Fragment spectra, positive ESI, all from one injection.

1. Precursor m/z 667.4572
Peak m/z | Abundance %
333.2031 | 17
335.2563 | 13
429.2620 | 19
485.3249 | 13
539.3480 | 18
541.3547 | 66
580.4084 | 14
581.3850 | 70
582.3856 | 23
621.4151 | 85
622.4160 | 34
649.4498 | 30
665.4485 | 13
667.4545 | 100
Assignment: Best ion formula, uncertain: C39H64NaO7+. A better scan would help confirm this. Elutes at 9.8 min.
Peak formulas, by exact mass: 333.2031 = C18H30NaO4+; 335.2563 = C19H36NaO3+; 429.2620 = C24H38NaO5+; 485.3249 = C28H46NaO5+ (loss of C11H18O2); 621.4151 = C37H58NaO6+ (loss of C2H6O); 649.4498 = C39H62NaO6+ (loss of H2O)
Chance of each structure for C39H64O7 [M+Na]+: DG(9D3/9D3/0:0), CCCc1oc(CCCCCCCCC(=O)OCC(CO)OC(=O)CCCCCCCCc2oc(CCC)c(C)c2C)c(C)c1C 0.28; CCCCCCc1ccc(CCCCCCCC(=O)OCC(O)COC(=O)CCCCCCCc2ccc(CCCCCC)o2)o1 0.04; CCCc1oc(CCCCCCCCC(=O)OCC(O)COC(=O)CCCCCCCCc2oc(CCC)c(C)c2C)c(C)c1C (in silico) 0.03; none of these 0.65

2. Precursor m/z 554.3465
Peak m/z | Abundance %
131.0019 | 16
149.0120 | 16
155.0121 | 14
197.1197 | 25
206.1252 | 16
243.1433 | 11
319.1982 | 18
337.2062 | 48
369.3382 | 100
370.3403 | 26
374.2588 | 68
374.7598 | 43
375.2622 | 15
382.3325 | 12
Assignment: C26H53NO9P+; most likely C26H52NO9P as [M+H]+. No structure assigned. Class: Glycerophospholipids. Elutes at 8.1 min.
Peak formulas, by exact mass: 155.0121 = C3H8O5P+; 369.3382 = C23H45O3+ (loss of C3H8NO6P); 382.3325 = C23H44NO3+ (loss of C3H9O6P)

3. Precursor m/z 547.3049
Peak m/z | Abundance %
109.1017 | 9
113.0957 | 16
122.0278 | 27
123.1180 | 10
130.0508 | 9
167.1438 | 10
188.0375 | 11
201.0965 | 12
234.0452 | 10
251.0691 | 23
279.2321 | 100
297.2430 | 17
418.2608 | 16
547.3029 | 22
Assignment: Losses from the precursor: C5H7NO3 to 418.2608. By mass alone: 130.0508 C5H8NO3+, 123.1180 C9H15+, 109.1017 C8H13+. Elutes at 5.6 min.

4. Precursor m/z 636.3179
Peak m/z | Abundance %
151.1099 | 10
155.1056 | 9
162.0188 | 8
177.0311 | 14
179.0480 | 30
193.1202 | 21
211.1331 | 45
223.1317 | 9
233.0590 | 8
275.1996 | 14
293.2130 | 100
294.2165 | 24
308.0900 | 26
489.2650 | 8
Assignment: C28H50N3O11S+; most likely C28H49N3O11S as [M+H]+. No structure assigned. Class: Carboxylic acids and derivatives. Elutes at 4.7 min.
Peak formulas, by exact mass: 177.0311 = C8H5N2O3+; 193.1202 = C7H17N2O4+; 211.1331 = C12H19O3+; 233.0590 = C8H13N2O4S+; 275.1996 = C13H27N2O4+; 293.2130 = C18H29O3+; 308.0900 = C13H14N3O6+

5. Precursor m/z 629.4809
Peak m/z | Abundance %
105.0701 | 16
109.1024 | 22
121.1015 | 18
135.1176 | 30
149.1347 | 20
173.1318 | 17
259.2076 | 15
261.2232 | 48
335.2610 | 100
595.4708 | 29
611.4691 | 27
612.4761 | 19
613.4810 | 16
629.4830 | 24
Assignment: C39H65O6+; most likely C39H64O6 as [M+H]+. No structure assigned. Elutes at 10.0 min.
Peak formulas, by exact mass: 105.0701 = C8H9+; 109.1024 = C8H13+; 121.1015 = C9H13+; 135.1176 = C10H15+; 259.2076 = C18H27O+; 261.2232 = C18H29O+; 335.2610 = C21H35O3+; 611.4691 = C39H63O5+ (loss of H2O); 612.4761 = C39H64O5+•; 629.4830 = C39H65O6+ (precursor)

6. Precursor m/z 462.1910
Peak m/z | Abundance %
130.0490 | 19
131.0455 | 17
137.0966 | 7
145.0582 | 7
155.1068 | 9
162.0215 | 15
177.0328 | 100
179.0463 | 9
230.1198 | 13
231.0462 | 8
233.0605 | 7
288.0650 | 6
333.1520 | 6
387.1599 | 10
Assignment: C19H32N3O8S+; most likely C19H31N3O8S as [M+H]+. No structure assigned. Class: Carboxylic acids and derivatives. Elutes at 4.1 min.
Peak formulas, by exact mass: 131.0455 = C4H7N2O3+; 137.0966 = C9H13O+; 155.1068 = C9H15O2+; 179.0463 = C8H7N2O3+; 230.1198 = C14H16NO2+; 288.0650 = C10H14N3O5S+ (loss of C9H18O3); 387.1599 = C17H27N2O6S+ (loss of C2H5NO2)

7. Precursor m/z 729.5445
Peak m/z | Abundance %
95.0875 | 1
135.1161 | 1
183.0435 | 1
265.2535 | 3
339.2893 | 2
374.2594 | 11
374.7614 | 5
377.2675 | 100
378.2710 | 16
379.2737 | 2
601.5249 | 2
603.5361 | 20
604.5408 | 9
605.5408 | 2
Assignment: Best ion formula, uncertain: C41H78O8P+. Elutes at 8.1 min.

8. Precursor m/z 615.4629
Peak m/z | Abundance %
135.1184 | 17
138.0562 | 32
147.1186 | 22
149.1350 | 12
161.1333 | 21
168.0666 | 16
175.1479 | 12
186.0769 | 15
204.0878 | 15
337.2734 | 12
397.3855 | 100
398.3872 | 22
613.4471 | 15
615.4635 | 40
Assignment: By mass alone: 161.1333 C12H17+, 147.1186 C11H15+, 138.0562 C7H8NO2+, 135.1184 C10H15+. Elutes at 9.4 min.

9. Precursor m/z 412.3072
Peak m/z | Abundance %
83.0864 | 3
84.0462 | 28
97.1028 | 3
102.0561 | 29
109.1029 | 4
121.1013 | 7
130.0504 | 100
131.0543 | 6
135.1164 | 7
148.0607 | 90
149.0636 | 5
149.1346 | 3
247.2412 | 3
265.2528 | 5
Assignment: A weak lead: FA 18:1 amide of glutamic acid, C23H41NO5, [M+H]+. Elutes at 7.8 min.
Peak formulas, by exact mass: 102.0561 = C4H8NO2+; 121.1013 = C9H13+; 130.0504 = C5H8NO3+; 148.0607 = C5H10NO4+; 265.2528 = C18H33O+ (loss of C5H9NO4)

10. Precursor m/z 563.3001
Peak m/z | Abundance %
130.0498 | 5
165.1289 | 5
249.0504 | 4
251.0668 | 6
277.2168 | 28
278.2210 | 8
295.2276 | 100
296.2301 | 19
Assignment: By mass alone: 165.1289 C11H17O+, 130.0498 C5H8NO3+. Elutes at 5.1 min.

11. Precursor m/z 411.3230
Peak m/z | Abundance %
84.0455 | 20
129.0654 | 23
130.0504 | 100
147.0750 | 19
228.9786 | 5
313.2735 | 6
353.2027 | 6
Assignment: A weak lead: FA 18:1 amide of glutamine, C23H42N2O4, [M+H]+. Elutes at 7.6 min.
Peak formulas, by exact mass: 84.0455 = C4H6NO+; 129.0654 = C5H9N2O2+; 130.0504 = C5H8NO3+; 313.2735 = C19H37O3+ (loss of C4H6N2O)

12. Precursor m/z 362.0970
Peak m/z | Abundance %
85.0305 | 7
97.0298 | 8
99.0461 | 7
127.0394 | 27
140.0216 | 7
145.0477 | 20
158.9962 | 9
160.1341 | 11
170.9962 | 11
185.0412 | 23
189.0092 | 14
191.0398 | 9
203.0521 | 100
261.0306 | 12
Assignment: By mass alone: 97.0298 C5H5O2+. Elutes at 0.3 min.

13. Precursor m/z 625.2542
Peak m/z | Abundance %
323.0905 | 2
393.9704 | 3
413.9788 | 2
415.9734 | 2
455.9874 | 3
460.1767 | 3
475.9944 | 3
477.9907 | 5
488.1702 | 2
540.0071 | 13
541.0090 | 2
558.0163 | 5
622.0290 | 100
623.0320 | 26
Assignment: Best ion formula, uncertain: C36H37N2O8+. Much of the strong signal is not assigned to this ion. Elutes at 4.8 min.

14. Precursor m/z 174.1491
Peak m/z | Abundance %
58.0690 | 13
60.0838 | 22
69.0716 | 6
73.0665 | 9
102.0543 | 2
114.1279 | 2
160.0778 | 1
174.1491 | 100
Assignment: Composition C9H20NO2+; not identified further. A better scan would help confirm this. Elutes at 0.4 min.

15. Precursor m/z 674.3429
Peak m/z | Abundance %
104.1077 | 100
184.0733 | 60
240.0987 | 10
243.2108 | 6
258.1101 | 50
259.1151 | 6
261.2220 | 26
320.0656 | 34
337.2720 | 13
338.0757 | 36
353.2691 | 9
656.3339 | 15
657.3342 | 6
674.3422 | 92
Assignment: Ranked ion formulas (unconfirmed): C36H49N3NaO8+ (score 0.10, explains 92%). Losses from the precursor: H2O to 656.3339. By mass alone: 104.1077 C5H14NO+. Elutes at 6.4 min.

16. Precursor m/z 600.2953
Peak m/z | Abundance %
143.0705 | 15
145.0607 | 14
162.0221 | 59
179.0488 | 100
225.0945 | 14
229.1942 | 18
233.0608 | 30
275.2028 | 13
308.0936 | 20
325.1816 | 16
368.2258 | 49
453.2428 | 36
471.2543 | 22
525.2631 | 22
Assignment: Losses from the precursor: C2H5NO2 to 525.2631, C5H7NO3 to 471.2543. By mass alone: 145.0607 C5H9N2O3+. Elutes at 5.2 min.

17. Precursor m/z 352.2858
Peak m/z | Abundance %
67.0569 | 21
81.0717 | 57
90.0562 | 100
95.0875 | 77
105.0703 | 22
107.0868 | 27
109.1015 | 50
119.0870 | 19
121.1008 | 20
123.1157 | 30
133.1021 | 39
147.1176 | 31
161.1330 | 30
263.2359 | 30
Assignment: A weak lead: FA 18:2 amide of alanine, C21H37NO3, [M+H]+. Elutes at 7.9 min.
Peak formulas, by exact mass: 90.0562 = C3H8NO2+; 105.0703 = C8H9+; 107.0868 = C8H11+; 109.1015 = C8H13+; 119.0870 = C9H11+; 121.1008 = C9H13+; 133.1021 = C10H13+; 147.1176 = C11H15+; 161.1330 = C12H17+ (loss of C9H21NO3)

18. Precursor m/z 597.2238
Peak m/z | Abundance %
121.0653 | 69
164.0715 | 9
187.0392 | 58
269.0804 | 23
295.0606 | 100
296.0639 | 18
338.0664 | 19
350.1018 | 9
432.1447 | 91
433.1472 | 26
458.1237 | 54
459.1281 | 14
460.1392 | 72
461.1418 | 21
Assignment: [M+H]+ of C34H32N2O8; best candidate, uncertain: Cannabisin B, O=C(NCCc1ccc(O)cc1)C1=Cc2cc(O)c(O)cc2C(c2ccc(O)c(O)c2)C1C(=O)NCCc1ccc(O)cc1. Elutes at 4.3 min.
Peak formulas, by exact mass: 121.0653 = C8H9O+; 164.0715 = C9H10NO2+; 187.0392 = C11H7O3+; 295.0606 = C17H11O5+; 338.0664 = C18H12NO6+; 432.1447 = C25H22NO6+ (loss of C9H11NO2); 458.1237 = C26H20NO7+ (loss of C8H13NO); 460.1392 = C26H22NO7+ (loss of C8H11NO)
Chance of each structure for C34H32N2O8 [M+H]+: Cannabisin B, O=C(NCCc1ccc(O)cc1)C1=Cc2cc(O)c(O)cc2C(c2ccc(O)c(O)c2)C1C(=O)NCCc1ccc(O)cc1 0.50; O=C(C=C1c2ccc(O)c(O)c2C(c2ccc(O)c(O)c2)C1C(=O)NCCc1ccc(O)cc1)NCCc1ccc(O)cc1 0.05; O=C(C=C1c2cc(O)c(O)cc2C(c2ccc(O)c(O)c2)C1C(=O)NCCc1ccc(O)cc1)NCCc1ccc(O)cc1 0.04; O=C(NCCc1ccc(O)cc1)C1C(=Cc2ccc(O)c(O)c2)C(=O)N(CCc2ccc(O)cc2)C1c1ccc(O)c(O)c1 0.03; none of these 0.38

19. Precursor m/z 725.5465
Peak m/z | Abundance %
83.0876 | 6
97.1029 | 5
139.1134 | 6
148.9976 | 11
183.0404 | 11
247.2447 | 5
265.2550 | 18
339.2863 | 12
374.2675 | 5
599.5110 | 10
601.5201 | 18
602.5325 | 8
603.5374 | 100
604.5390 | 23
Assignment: A weak lead: FA 18:2 amide of alanine, C21H37NO3, [2M+Na]+. This ion alone may not settle the call. Elutes at 8.0 min.
Peak formulas, by exact mass: 139.1134 = C9H15O+; 183.0404 = C7H7N2O4+; 247.2447 = C18H31+; 265.2550 = C18H33O+; 374.2675 = C21H37NNaO3+; 602.5325 = C40H69NNaO+ (loss of C2H5NO5)

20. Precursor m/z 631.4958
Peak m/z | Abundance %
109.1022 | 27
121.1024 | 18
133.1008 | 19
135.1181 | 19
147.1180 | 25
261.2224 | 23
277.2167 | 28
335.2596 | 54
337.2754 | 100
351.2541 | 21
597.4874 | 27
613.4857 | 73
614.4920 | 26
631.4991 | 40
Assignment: C39H67O6+; most likely C39H66O6 as [M+H]+. No structure assigned. Class: Glycerolipids. Elutes at 10.3 min.
Peak formulas, by exact mass: 109.1022 = C8H13+; 121.1024 = C9H13+; 133.1008 = C10H13+; 135.1181 = C10H15+; 147.1180 = C11H15+; 261.2224 = C18H29O+; 277.2167 = C18H29O2+; 335.2596 = C21H35O3+; 337.2754 = C21H37O3+; 351.2541 = C21H35O4+; 613.4857 = C39H65O5+ (loss of H2O); 631.4991 = C39H67O6+ (precursor)

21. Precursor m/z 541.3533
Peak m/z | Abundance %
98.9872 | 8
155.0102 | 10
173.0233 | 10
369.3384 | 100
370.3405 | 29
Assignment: A weak lead: LPG 20:0, C26H53O9P, [M+H]+. Elutes at 8.5 min.
Peak formulas, by exact mass: 155.0102 = C3H8O5P+; 369.3384 = C23H45O3+ (loss of C3H9O6P)

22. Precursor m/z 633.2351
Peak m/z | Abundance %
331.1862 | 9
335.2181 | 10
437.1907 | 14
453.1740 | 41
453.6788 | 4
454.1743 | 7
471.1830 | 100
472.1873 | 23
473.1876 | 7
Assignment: Losses from the precursor: C6H10O5 to 471.1830, C6H12O6 to 453.1740. Elutes at 6.3 min.

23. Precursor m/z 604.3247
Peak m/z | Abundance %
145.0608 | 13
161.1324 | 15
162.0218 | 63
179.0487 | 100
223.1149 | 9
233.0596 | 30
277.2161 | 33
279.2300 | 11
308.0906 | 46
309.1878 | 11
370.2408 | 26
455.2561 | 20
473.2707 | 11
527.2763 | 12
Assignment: Best ion formula, uncertain: C28H50N3O9S+. Class: Carboxylic acids and derivatives. Elutes at 5.2 min.
Peak formulas, by exact mass: 145.0608 = C5H9N2O3+; 161.1324 = C12H17+; 279.2300 = C13H31N2O4+; 455.2561 = C26H35N2O5+ (loss of C2H15NO4S); 473.2707 = C23H41N2O6S+ (loss of C5H9NO3)

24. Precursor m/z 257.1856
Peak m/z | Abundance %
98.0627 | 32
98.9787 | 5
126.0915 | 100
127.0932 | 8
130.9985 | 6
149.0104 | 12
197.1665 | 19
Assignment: Best ion formula, uncertain: C13H25N2O3+. Elutes at 1.0 min.
Peak formulas, by exact mass: 126.0915 = C7H12NO+ (loss of C6H13NO2); 197.1665 = C11H21N2O+ (loss of C2H4O2)

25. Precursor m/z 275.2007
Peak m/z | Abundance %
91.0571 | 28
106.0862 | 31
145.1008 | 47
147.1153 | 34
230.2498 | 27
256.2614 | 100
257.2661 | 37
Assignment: Best ion formula, uncertain: C18H27O2+. A better scan would help confirm this. Elutes at 5.7 min.

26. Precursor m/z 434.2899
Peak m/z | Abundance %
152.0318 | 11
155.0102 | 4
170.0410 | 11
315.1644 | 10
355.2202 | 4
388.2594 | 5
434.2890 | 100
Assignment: Composition C23H41NNaO5+; not identified further. This ion alone may not settle the call. Elutes at 7.8 min.

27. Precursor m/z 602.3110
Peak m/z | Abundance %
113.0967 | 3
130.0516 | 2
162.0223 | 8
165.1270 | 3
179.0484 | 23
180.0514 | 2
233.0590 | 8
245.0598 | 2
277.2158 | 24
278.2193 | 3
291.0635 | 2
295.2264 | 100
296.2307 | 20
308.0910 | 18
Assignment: Best ion formula, uncertain: C28H48N3O9S+. Class: Carboxylic acids and derivatives. Elutes at 5.1 min.
Peak formulas, by exact mass: 162.0223 = C5H8NO3S+; 233.0590 = C8H13N2O4S+

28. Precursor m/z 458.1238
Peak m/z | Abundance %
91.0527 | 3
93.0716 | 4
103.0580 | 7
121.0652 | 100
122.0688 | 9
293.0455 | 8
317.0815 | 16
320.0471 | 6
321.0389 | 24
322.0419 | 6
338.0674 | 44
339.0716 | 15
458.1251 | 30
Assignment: Ranked ion formulas (unconfirmed): C18H24N3O9S+ (score 0.28, explains 92%). Elutes at 4.3 min.

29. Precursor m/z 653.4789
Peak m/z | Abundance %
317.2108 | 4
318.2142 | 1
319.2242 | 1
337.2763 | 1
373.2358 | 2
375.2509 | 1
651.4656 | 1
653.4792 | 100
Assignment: Best ion formula, uncertain: C41H65O6+. A better scan would help confirm this. Elutes at 10.5 min.

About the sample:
Source given for the study: food metagenome
MS platform: maXis
Study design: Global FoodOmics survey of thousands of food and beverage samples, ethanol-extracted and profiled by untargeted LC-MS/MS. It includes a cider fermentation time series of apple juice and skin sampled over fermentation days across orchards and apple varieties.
Extract: ethanol-water
Method: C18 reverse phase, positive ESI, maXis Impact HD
Material: food
Data set: GFOP - Food - Plate1-26;28
Tags: Food, Global FoodOmics, GFOP, Beverage
Accession: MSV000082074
